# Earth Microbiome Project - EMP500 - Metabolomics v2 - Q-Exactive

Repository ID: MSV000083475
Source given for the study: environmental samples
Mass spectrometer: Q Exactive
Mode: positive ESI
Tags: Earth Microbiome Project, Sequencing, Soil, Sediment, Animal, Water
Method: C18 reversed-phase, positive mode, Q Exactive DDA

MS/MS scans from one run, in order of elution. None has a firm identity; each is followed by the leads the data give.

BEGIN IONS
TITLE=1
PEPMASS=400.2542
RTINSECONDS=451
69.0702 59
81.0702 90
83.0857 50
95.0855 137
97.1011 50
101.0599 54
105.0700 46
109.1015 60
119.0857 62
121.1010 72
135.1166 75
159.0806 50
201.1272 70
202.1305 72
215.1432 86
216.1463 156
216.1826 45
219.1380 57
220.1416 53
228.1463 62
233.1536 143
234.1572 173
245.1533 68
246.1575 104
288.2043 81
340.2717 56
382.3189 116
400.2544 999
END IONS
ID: Small ions: 119.0857 C9H11+, 109.1015 C8H13+, 105.0700 C8H9+, 101.0599 C5H9O2+, 97.1011 C7H13+, 95.0855 C7H11+, 83.0857 C6H11+, 81.0702 C6H9+, 69.0702 C5H9+. Formula: undetermined. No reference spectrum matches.

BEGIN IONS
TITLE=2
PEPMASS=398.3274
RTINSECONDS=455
60.0449 214 C2H6NO+
67.0546 428 C5H7+
69.0702 379 C5H9+
79.0545 223 C6H7+
81.0701 895 C6H9+
83.0855 293 C6H11+
93.0699 744 C7H9+
95.0856 831 C7H11+
107.0856 422 C8H11+
109.1012 486 C8H13+
119.0858 309 C9H11+
121.1013 711
123.1169 225 C9H15+
128.1434 378 C8H18N+
131.0853 230
133.1014 282
135.1169 386
142.1590 299 C9H20N+
145.1013 211
147.1168 322
156.1752 209 C10H22N+
170.1906 270 C11H24N+
214.1799 190 C12H24NO2+
249.1851 709
307.2628 329 C20H35O2+
338.3090 355
338.3375 380
398.3243 999 C23H44NO4+ (precursor)
END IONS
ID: Tentative composition C23H44NO4+.

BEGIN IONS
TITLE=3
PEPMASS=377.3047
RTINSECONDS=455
57.0340 610 C3H5O+
57.0704 425 C4H9+
67.0546 214 C5H7+
69.0703 204 C5H9+
71.0858 387 C5H11+
75.0443 260 C3H7O2+
81.0701 330 C6H9+
85.0649 187 C5H9O+
85.1013 238 C6H13+
89.0598 558
93.0700 248 C7H9+
95.0855 285 C7H11+
107.0856 215 C8H11+
113.0597 431 C6H9O2+
119.0856 261 C9H11+
121.1012 313
131.0855 330
133.1011 252
137.0962 429 C9H13O+
145.1012 397
151.1118 271 C10H15O+
159.1168 191
171.1170 229 C13H15+
179.1434 199 C12H19O+
327.2320 434
345.2427 349
359.2581 233
377.3038 999 C24H41O3+ (precursor)
END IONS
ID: Tentative composition C24H41O3+.

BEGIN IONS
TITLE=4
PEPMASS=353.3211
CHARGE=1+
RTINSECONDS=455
67.0546 88 C5H7+
69.0702 90 C5H9+
81.0701 196 C6H9+
83.0857 92 C6H11+
93.0700 79 C7H9+
95.0855 293 C7H11+
107.0855 125 C8H11+
109.1013 216 C8H13+
119.0857 71 C9H11+
121.1012 174
123.1168 108 C9H15+
133.1011 101
135.1168 215
137.1324 105 C10H17+
147.1169 166
149.1326 194 C11H17+
161.1324 130 C12H17+
163.1483 93 C12H19+
177.1639 72 C13H21+
189.1637 104 C14H21+
191.1794 74 C14H23+
201.1634 71 C15H21+
203.1795 89 C15H23+
215.1797 96 C16H23+
243.2112 82 C18H27+
257.2261 93 C19H29+
321.2426 364
353.3206 999 C26H41+ (precursor)
END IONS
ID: Tentative composition C26H41+.

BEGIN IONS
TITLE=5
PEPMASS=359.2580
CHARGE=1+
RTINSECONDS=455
55.0547 212 C4H7+
57.0341 395 C3H5O+
67.0545 236 C5H7+
69.0704 178 C5H9+
81.0701 279 C6H9+
93.0699 305 C7H9+
95.0855 266 C7H11+
105.0699 164 C8H9+
119.0856 155 C9H11+
121.1014 242
131.0857 192
132.0891 179
133.1009 188
143.0857 162 C11H11+
145.1015 284
146.1047 243
157.1016 158 C12H13+
160.1209 167
171.1167 249 C13H15+
172.1200 316
174.1359 177
186.1355 252
190.1305 186
272.2105 224
288.2042 329
310.2254 487
328.2355 999
342.2512 448
END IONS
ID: Tentative composition C23H35O3+.
Structure candidates for C23H38O5 [M+H-2H2O]+, most likely first: Gemeprost, CCCCC(C)(C)C(O)C=CC1C(O)CC(=O)C1CCCCC=CC(=O)OC (0.21); other (0.79)

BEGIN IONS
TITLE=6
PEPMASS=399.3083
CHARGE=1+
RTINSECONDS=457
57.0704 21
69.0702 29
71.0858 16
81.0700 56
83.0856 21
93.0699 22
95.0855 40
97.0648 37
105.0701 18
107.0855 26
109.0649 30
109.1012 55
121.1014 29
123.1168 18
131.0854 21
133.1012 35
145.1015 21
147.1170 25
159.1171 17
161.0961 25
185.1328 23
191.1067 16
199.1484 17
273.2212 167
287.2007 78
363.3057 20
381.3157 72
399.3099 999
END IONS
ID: Small ions: 123.1168 C9H15+, 109.1012 C8H13+, 109.0649 C7H9O+, 107.0855 C8H11+, 105.0701 C8H9+, 97.0648 C6H9O+, 95.0855 C7H11+, 93.0699 C7H9+, 83.0856 C6H11+, 81.0700 C6H9+, 71.0858 C5H11+, 69.0702 C5H9+, 57.0704 C4H9+. Formula: undetermined. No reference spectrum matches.

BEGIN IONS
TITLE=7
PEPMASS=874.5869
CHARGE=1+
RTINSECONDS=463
95.0857 53 C7H11+
109.1013 44 C8H13+
111.1055 37
114.9132 33
126.0220 415 C2H8NO3S+
133.1013 56
135.1172 64
147.1166 72
149.9018 36
161.1331 42 C12H17+
201.1638 40
203.1440 39
208.0645 96 C7H14NO4S+
211.1484 38
215.1800 130 C16H23+
225.1641 39
229.1593 74 C16H21O+
229.1957 44 C17H25+
253.1911 41
257.1910 33
313.1424 35
321.2579 95 C24H33+
339.2673 228 C24H35O+
354.1742 48 C18H28NO4S+
357.2791 66 C24H37O2+
464.2835 999 C26H42NO4S+
485.5222 42
775.5497 45 C49H75O7+
END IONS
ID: C50H84NO9S+; most likely C50H83NO9S as [M+H]+. No structure assigned.
Structure candidates for C50H83NO9S [M+H]+, most likely first: CC(CCC(=O)OC1CCC2(C)C(CCC3C2CC(O)C2(C)C(C(C)CCC(=O)NCCS(=O)(=O)O)CCC32)C1)C1CCC2C3C(O)CC4CC(O)CCC4(C)C3CCC12C (0.22); CC(CCC(=O)OC1CCC2(C)C(CCC3C2CC(O)C2(C)C(C(C)CCC(=O)NCCS(=O)(=O)O)CCC32)C1)C1CCC2C3CCC4CC(O)CCC4(C)C3CC(O)C12C (in silico) (0.12); CC(CCC(=O)OC1CCC2(C)C(C1)CC(O)C1C2CCC2(C)C(C(C)CCC(=O)NCCS(=O)(=O)O)CCC12)C1CCC2C3C(O)CC4CC(O)CCC4(C)C3CCC12C (0.09); CC(CCC(=O)OC1CC2CC(O)CCC2(C)C2CCC3(C)C(C(C)CCC(=O)NCCS(=O)(=O)O)CCC3C12)C1CCC2C3C(O)CC4CC(O)CCC4(C)C3CCC12C (0.04); other (0.53)

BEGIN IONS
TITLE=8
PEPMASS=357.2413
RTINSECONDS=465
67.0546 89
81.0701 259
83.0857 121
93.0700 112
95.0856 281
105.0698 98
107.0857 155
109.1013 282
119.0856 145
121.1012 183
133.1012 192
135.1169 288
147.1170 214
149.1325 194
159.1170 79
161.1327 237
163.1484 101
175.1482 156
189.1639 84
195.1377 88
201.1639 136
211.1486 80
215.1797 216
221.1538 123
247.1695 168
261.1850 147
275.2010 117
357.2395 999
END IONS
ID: Small ions: 163.1484 C12H19+, 161.1327 C12H17+, 149.1325 C11H17+, 119.0856 C9H11+, 109.1013 C8H13+, 107.0857 C8H11+, 105.0698 C8H9+, 95.0856 C7H11+, 93.0700 C7H9+, 83.0857 C6H11+, 81.0701 C6H9+, 67.0546 C5H7+. Ranked ion formulas (unconfirmed): C23H33O3+ 0.48. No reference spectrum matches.

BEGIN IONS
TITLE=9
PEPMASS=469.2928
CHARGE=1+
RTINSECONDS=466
59.8879 9
69.0701 23 C5H9+
95.0852 13 C7H11+
105.0699 12
109.9187 12
133.1000 11
135.1163 17
183.8050 11
343.2249 314 C20H32NaO3+
469.2910 999 C27H42NaO5+ (precursor)
END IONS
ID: Tentative composition C27H42NaO5+.

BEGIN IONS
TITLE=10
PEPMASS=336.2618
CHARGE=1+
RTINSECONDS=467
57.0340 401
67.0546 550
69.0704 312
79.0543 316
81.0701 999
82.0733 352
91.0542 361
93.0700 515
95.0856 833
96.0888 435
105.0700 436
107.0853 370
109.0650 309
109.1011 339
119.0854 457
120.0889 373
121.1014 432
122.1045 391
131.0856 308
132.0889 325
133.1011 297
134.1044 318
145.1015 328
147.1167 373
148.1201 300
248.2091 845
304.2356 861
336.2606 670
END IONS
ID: C21H35O3+; most likely C21H34O3 as [M+H]+. No structure assigned. The selected precursor is its M+1 isotope peak.

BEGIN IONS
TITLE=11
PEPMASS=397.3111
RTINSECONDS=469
57.0703 68 C4H9+
67.0545 86 C5H7+
69.0703 97 C5H9+
71.0857 49 C5H11+
81.0702 102 C6H9+
83.0856 57 C6H11+
85.0653 39 C5H9O+
93.0701 65 C7H9+
95.0857 135 C7H11+
97.0649 204 C6H9O+
97.1011 41 C7H13+
107.0854 59 C8H11+
109.0650 112 C7H9O+
109.1013 83 C8H13+
119.0856 41 C9H11+
121.1013 60
123.0804 42 C8H11O+
135.1171 53
145.1014 39
147.1170 43
157.1012 43 C12H13+
159.1163 55
171.1165 54 C13H15+
201.1288 47
267.1741 49 C19H23O+
285.1865 157
379.3011 77 C27H39O+
397.3107 999 C27H41O2+ (precursor)
END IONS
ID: Tentative composition C27H41O2+.

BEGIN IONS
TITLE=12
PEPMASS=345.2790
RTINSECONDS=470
67.0547 181 C5H7+
69.0703 90 C5H9+
79.0545 101 C6H7+
81.0701 279 C6H9+
83.0857 89 C6H11+
91.0543 126 C7H7+
93.0700 194 C7H9+
95.0856 265 C7H11+
105.0700 180 C8H9+
107.0857 162 C8H11+
109.1013 149 C8H13+
119.0856 242 C9H11+
121.1013 295
123.1169 69 C9H15+
131.0857 205
133.1013 283
135.1169 178
145.1014 180
147.1170 193
149.1325 147 C11H17+
159.1169 100
161.1327 234 C12H17+
173.1327 80 C13H17+
175.1484 166 C13H19+
189.1641 98 C14H21+
203.1799 124 C15H23+
313.2534 108 C22H33O+
345.2794 999 C23H37O2+ (precursor)
END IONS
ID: A weak lead: FA 22:4;O methyl ester, C23H38O3, [M+H-H2O]+.

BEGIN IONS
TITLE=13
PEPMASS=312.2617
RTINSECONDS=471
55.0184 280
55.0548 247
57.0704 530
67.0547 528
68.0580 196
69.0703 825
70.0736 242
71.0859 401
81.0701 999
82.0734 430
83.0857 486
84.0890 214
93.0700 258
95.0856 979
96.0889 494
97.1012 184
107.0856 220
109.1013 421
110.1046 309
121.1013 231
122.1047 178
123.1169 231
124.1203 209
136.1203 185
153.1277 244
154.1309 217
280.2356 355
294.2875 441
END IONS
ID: A weak lead: FA 18:2;O methyl ester, C19H34O3, [M+H]+. The selected precursor is its M+1 isotope peak.

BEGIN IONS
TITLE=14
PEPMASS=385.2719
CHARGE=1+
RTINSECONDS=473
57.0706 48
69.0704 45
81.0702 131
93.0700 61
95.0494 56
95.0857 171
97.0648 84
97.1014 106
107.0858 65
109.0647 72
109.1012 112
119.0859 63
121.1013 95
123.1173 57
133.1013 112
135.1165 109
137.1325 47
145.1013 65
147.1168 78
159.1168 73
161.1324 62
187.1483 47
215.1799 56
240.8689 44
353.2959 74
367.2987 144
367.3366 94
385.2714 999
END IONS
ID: Small ions: 161.1324 C12H17+, 137.1325 C10H17+, 123.1173 C9H15+, 119.0859 C9H11+, 109.1012 C8H13+, 109.0647 C7H9O+, 107.0858 C8H11+, 97.1014 C7H13+, 97.0648 C6H9O+, 95.0857 C7H11+, 95.0494 C6H7O+, 93.0700 C7H9+, 81.0702 C6H9+, 69.0704 C5H9+, 57.0706 C4H9+. Formula: undetermined. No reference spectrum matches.

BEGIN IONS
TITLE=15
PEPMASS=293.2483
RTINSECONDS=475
55.0184 187 C3H3O+
55.0548 283 C4H7+
57.0704 178 C4H9+
67.0546 585 C5H7+
69.0703 438 C5H9+
71.0859 113 C5H11+
79.0544 123 C6H7+
81.0701 895 C6H9+
83.0494 145 C5H7O+
83.0857 510 C6H11+
93.0700 271 C7H9+
95.0856 999 C7H11+
97.0649 135 C6H9O+
97.1013 354 C7H13+
107.0856 235 C8H11+
109.0650 114 C7H9O+
109.1013 637 C8H13+
111.1168 90 C8H15+
121.1014 249
123.1169 244 C9H15+
135.1170 177
137.1323 101 C10H17+
149.1327 129 C11H17+
163.1483 98 C12H19+
167.1431 151 C11H19O+
181.1588 233 C12H21O+
275.2737 123
293.2477 156 C19H33O2+ (precursor)
END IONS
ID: A weak lead: FA 18:3 methyl ester, C19H32O2, [M+H]+.

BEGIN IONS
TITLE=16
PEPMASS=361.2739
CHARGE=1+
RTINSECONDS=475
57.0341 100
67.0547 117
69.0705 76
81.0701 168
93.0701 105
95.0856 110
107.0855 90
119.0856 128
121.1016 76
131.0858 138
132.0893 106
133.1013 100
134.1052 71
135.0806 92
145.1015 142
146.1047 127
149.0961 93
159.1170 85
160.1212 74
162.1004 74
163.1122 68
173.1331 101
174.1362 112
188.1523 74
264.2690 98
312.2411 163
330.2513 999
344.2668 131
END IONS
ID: C23H37O3+; most likely C23H36O3 as [M+H]+. No structure assigned. Some main peaks are unassigned, so the spectrum may be mixed.

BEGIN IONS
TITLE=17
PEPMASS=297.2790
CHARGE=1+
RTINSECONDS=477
55.0548 389 C4H7+
57.0704 622 C4H9+
67.0547 338 C5H7+
69.0703 999 C5H9+
71.0858 477 C5H11+
79.0544 194 C6H7+
81.0701 745 C6H9+
83.0857 828 C6H11+
85.1014 251 C6H13+
93.0700 457 C7H9+
95.0856 851 C7H11+
97.0649 323 C6H9O+
97.1013 866 C7H13+
101.0598 211 C5H9O2+
107.0856 490 C8H11+
109.1013 456 C8H13+
111.0805 314 C7H11O+
111.1169 407 C8H15+
113.0598 170 C6H9O2+
121.1012 687
123.1169 224 C9H15+
125.0962 207 C8H13O+
135.1169 785
149.1326 563 C11H17+
163.1483 297 C12H19+
177.1635 198
247.2423 709 C18H31+
265.2527 704 C18H33O+
END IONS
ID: A weak lead: FA 18:1 methyl ester, C19H36O2, [M+H]+.

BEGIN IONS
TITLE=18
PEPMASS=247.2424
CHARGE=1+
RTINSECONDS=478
55.0548 37
67.0546 99 C5H7+
69.0703 57 C5H9+
79.0545 81 C6H7+
81.0701 173 C6H9+
83.0857 55 C6H11+
91.0543 42 C7H7+
93.0699 161 C7H9+
95.0856 203 C7H11+
105.0699 41 C8H9+
107.0856 187 C8H11+
109.1013 125 C8H13+
119.0853 54 C9H11+
121.1013 291
123.1169 60 C9H15+
124.0871 999
131.0855 34
133.1013 30
135.1169 293
145.1010 47
147.1172 30
148.0869 35
149.1327 175 C11H17+
163.1482 98 C12H19+
177.1641 58 C13H21+
191.1797 47 C14H23+
229.1963 48
247.2422 416 C18H31+ (precursor)
END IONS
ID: Ion formula C18H31+; adduct and structure open.
Structure candidates, most likely first: octadeca-7,9,12-trien-6-ol, CCCCCC=CCC=CC=CC(O)CCCCC as [M+H-H2O]+ (0.16); octadeca-9,12,15-trien-8-ol, CCC=CCC=CCC=CC(O)CCCCCCC as [M+H-H2O]+ (0.08); octadeca-3,6,9,12-tetraene, CCC=CCC=CCC=CCC=CCCCCC as [M+H]+ (0.06); other (0.70)

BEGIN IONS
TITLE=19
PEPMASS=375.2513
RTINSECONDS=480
57.0705 40 C4H9+
67.0545 64 C5H7+
69.0702 34 C5H9+
70.0709 34
71.0855 29 C5H11+
79.0544 49 C6H7+
81.0702 105 C6H9+
83.0854 38 C6H11+
93.0701 56 C7H9+
95.0857 80 C7H11+
105.0699 39 C8H9+
107.0856 45 C8H11+
109.1011 61 C8H13+
119.0856 46 C9H11+
131.0853 45
135.0809 34 C9H11O+
135.1174 76
163.1113 37 C11H15O+
193.1223 53 C12H17O2+
287.8925 42
296.3096 35
321.2574 44
334.2431 42
357.2407 620 C21H34NaO3+
357.2799 83
375.2495 999 C21H36NaO4+ (precursor)
END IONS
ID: C21H36NaO4+; most likely C21H36O4 as [M+Na]+. No structure assigned.
Structure candidates for C21H36O4 [M+Na]+, most likely first: CCCCCC(C)(O)C=CC1CCC(=O)C1CCCCCCC(=O)O (0.23); other (0.77)
